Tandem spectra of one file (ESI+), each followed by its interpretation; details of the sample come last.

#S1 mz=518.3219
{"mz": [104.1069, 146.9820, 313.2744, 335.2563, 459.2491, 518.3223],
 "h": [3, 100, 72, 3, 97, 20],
 "assignment": ["", "C2H5NaO4P+", "C19H37O3+", "", "C21H41NaO7P+ loss of C3H9N", "C24H50NNaO7P+ precursor"]}
Call: A weak lead: LPC 16:0, C24H50NO7P, [M+Na]+. (p = 0.64). Observed at 437 s.

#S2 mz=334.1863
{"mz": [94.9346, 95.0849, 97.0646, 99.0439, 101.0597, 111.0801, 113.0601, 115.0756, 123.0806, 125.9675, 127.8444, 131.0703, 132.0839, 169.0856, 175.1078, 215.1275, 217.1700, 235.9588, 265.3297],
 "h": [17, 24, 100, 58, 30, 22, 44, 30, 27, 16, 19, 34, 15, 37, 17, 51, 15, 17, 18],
 "assignment": ["", "C7H11+", "C6H9O+", "C5H7O2+", "C5H9O2+", "C7H11O+", "C6H9O2+", "C6H11O2+", "C8H11O+", "", "", "C6H11O3+", "", "C9H13O3+", "", "C11H19O4+", "", "", ""]}
Call: C15H28NO7+; most likely C15H24O7 as [M+NH4]+. No structure assigned. This scan alone may not settle the call. (p = 0.75). Observed at 443 s.

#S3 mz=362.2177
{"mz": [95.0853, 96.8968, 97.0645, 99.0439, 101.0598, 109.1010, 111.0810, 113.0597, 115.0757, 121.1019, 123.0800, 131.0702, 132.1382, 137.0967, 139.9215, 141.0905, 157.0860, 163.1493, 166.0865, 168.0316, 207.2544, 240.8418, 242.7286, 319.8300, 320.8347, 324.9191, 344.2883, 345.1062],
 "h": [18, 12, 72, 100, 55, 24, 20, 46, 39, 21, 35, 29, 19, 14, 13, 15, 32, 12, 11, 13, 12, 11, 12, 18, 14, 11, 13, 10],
 "assignment": ["C7H11+", "", "C6H9O+", "C5H7O2+", "C5H9O2+", "C8H13+", "C7H11O+", "C6H9O2+", "C6H11O2+", "C9H13+", "C8H11O+", "C6H11O3+", "", "C9H13O+", "", "C8H13O2+", "C8H13O3+", "", "C9H12NO2+", "", "", "", "", "", "", "", "", ""]}
Call: C17H32NO7+; most likely C17H28O7 as [M+NH4]+. No structure assigned. (p = 0.78). Observed at 444 s.

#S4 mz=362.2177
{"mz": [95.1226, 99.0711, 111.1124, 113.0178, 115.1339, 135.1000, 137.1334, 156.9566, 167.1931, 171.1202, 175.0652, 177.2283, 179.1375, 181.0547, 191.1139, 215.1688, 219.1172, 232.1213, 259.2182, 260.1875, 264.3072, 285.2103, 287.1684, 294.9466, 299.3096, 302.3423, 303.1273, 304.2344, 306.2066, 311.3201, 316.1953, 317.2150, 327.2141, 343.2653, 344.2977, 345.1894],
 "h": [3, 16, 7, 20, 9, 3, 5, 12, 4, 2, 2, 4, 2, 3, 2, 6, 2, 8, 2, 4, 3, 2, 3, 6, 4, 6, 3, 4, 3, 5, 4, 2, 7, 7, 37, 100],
 "assignment": ["", "", "", "", "", "", "C10H17+", "", "", "", "", "", "", "", "", "", "", "", "", "", "", "", "", "", "", "", "", "", "", "", "", "", "", "", "", "C17H29O7+ loss of NH3"]}
Call: C17H32NO7+; most likely C17H28O7 as [M+NH4]+. No structure assigned. This scan alone may not settle the call. (p = 0.75). Observed at 444 s.

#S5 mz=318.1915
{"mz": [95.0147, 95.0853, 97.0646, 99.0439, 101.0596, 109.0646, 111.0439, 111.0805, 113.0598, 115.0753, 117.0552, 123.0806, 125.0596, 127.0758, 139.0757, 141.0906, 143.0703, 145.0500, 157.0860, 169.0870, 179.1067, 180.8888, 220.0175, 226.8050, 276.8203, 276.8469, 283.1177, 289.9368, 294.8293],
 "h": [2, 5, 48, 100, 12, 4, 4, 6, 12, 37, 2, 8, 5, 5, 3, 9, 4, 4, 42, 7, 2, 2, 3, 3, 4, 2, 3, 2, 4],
 "assignment": ["", "C7H11+", "C6H9O+", "C5H7O2+", "C5H9O2+", "", "", "C7H11O+", "C6H9O2+", "C6H11O2+", "", "C8H11O+", "C7H9O2+", "C7H11O2+", "", "C8H13O2+", "", "", "C8H13O3+", "C9H13O3+", "", "", "", "", "", "", "", "", ""]}
Call: C15H28NO6+; most likely C15H24O6 as [M+NH4]+. No structure assigned. (p = 0.87). Observed at 445 s.
Possible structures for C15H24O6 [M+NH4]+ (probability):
CC=COC1C(C2COC(C)(C)O2)OC2OC(C)(C)OC21: 0.11
not listed: 0.89

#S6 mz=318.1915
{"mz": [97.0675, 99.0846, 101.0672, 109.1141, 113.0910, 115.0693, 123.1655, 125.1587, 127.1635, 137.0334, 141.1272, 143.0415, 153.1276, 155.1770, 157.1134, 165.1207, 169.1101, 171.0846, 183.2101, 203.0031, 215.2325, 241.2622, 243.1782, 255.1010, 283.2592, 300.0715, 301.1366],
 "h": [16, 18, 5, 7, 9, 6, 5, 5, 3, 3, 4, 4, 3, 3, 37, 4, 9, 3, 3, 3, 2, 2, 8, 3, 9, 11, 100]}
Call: Composition C15H28NO6+; not identified further. This scan alone may not settle the call. Much of the strong signal is not assigned to this ion. Observed at 445 s.

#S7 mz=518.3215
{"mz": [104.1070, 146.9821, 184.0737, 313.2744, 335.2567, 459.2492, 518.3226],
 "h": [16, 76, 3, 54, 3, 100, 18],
 "assignment": ["C5H14NO+", "C2H5NaO4P+", "", "C19H37O3+", "", "C21H41NaO7P+ loss of C3H9N", "C24H50NNaO7P+ precursor"]}
Call: A weak lead: LPC 16:0, C24H50NO7P, [M+Na]+. (p = 0.64). Observed at 447 s.

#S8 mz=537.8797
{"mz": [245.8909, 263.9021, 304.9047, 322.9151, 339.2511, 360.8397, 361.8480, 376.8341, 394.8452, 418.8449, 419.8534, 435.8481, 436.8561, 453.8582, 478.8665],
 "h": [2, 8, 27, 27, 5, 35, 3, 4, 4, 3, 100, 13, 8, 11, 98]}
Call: Likely inorganic or metal-containing ion. (p = 0.80). Observed at 448 s.

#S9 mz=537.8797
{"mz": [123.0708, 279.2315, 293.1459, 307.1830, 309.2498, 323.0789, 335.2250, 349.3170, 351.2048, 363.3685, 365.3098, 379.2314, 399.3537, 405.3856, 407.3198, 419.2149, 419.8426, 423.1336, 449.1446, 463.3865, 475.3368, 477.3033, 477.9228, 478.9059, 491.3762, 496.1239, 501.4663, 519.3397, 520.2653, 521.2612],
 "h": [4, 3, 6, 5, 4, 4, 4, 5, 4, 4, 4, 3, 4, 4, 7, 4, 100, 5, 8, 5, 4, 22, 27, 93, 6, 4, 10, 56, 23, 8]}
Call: Likely inorganic or metal-containing ion. This scan alone may not settle the call. (p = 0.78). Observed at 449 s.

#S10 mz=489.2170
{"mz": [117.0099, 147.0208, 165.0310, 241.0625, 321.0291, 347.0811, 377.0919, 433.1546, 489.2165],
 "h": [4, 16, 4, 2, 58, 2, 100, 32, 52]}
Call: Precursor loses C4H8 to 433.1546. Formula candidates: C28H35NaO4P+, score 0.13. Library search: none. Observed at 451 s.

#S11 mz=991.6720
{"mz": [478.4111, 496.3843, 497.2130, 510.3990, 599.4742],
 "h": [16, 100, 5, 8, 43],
 "assignment": ["C26H56NO6+", "", "", "", "C30H68N2O7P+"]}
Call: Composition C48H101N2O14P2+; not identified further. This scan alone may not settle the call. (p = 0.96). Observed at 453 s.

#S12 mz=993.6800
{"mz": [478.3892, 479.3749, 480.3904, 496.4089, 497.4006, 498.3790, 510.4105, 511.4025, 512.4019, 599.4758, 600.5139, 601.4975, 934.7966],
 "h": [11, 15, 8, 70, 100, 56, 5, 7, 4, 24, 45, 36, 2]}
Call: Ion formula probably C48H101N2O14P2+. What was isolated is the M+2 isotope of that ion. (p = 0.81). Observed at 455 s.

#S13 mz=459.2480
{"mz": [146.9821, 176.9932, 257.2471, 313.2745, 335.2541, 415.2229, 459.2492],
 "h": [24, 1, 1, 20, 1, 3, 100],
 "assignment": ["C2H5NaO4P+", "", "", "C19H37O3+", "", "", "C21H41NaO7P+ precursor"]}
Call: Tentatively C=COP(=O)(O)OCC(O)COC(=O)CCCCCCCCCCCCCCC or a related isomer (C21H41O7P, [M+Na]+). (p = 0.51). Observed at 455 s.
Possible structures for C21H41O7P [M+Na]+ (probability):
C=COP(=O)(O)OCC(O)COC(=O)CCCCCCCCCCCCCCC: 0.25
CCCCCCCCCCCCCCCC(=O)OCC(O)COP1(=O)OCCO1 (in silico): 0.10
not listed: 0.65

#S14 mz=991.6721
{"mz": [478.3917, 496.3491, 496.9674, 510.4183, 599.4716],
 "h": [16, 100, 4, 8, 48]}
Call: Composition C48H101N2O14P2+; not identified further. This scan alone may not settle the call. (p = 0.97). Observed at 462 s.

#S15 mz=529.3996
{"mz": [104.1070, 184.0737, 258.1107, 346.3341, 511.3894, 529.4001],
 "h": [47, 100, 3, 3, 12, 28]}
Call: Precursor loses H2O to 511.3894. By mass alone: 104.1070 C5H14NO+. Possible markers: 104.1070 (choline). Formula candidates: C25H58N2O7P+, score 0.09. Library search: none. Observed at 463 s.

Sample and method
Organism or sample type: Homo sapiens
Acquired on: LTQ Velos ETD
Method: LC-MS/MS lipidomics positive mode
Material: blood plasma
Clinical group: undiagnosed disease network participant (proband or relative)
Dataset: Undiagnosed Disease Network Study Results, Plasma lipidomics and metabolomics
